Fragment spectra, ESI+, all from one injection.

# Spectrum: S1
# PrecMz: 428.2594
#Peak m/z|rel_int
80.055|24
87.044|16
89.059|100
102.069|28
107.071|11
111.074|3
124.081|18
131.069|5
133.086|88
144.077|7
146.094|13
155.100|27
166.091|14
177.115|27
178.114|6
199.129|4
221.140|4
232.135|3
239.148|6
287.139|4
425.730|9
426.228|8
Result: By mass alone: 133.086 C6H13O3+, 89.059 C4H9O2+, 87.044 C4H7O2+. Retention time: 2.6 min.

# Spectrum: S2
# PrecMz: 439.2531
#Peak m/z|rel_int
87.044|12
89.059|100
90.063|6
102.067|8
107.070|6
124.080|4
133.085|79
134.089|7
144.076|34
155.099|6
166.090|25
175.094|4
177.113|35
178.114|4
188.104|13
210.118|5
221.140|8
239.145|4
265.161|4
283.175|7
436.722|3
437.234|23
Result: By mass alone: 144.076 C5H10N3O2+, 107.070 C4H11O3+, 89.059 C4H9O2+, 87.044 C4H7O2+. Retention time: 2.6 min.

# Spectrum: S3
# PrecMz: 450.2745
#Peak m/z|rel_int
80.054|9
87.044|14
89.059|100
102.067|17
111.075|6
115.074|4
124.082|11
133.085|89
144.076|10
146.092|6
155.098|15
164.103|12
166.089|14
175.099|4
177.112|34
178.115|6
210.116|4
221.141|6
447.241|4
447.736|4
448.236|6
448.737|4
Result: By mass alone: 89.059 C4H9O2+, 87.044 C4H7O2+. Retention time: 2.6 min.

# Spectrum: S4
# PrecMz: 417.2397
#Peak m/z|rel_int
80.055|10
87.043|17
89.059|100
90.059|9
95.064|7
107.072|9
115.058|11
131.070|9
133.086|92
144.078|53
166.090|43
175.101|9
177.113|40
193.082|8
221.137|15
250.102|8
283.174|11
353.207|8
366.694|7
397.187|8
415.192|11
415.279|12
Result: By mass alone: 133.086 C6H13O3+, 89.059 C4H9O2+, 87.043 C4H7O2+. Retention time: 2.6 min.

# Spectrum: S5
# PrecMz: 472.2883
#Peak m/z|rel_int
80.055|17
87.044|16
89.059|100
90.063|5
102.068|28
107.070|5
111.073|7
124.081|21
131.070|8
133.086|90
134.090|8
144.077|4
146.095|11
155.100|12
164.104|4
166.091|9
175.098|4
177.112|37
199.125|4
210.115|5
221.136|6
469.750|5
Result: By mass alone: 133.086 C6H13O3+, 131.070 C6H11O3+, 107.070 C4H11O3+, 89.059 C4H9O2+, 87.044 C4H7O2+. Retention time: 2.6 min.

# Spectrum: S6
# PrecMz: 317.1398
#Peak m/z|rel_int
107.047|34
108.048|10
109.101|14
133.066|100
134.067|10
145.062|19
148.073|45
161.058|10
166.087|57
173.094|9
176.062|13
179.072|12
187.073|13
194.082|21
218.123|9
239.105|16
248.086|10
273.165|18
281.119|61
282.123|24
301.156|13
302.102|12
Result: Tentative composition C18H21O5+. This scan alone may not settle the call. Retention time: 2.6 min.

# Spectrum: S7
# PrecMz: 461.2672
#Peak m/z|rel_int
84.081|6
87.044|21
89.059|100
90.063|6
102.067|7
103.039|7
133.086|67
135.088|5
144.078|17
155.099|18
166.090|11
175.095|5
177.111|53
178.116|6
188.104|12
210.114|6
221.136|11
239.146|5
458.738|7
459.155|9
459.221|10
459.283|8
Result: By mass alone: 103.039 C4H7O3+, 89.059 C4H9O2+, 87.044 C4H7O2+, 84.081 C5H10N+. Retention time: 2.6 min.

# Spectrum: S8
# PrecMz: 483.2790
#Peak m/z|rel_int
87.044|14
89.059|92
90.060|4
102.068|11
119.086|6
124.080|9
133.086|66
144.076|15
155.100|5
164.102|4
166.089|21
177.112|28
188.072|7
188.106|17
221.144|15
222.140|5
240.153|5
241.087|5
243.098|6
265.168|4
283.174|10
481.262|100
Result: By mass alone: 144.076 C5H10N3O2+, 133.086 C6H13O3+, 89.059 C4H9O2+, 87.044 C4H7O2+. Retention time: 2.7 min.

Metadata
Organism or sample type: Homo sapiens
Instrument: maXis
Material: feces (swab extract)
Extract: 90% ethanol-water
Title: AMG Veg 500 09222016
Tags: fecal, American Gut, plant eaters
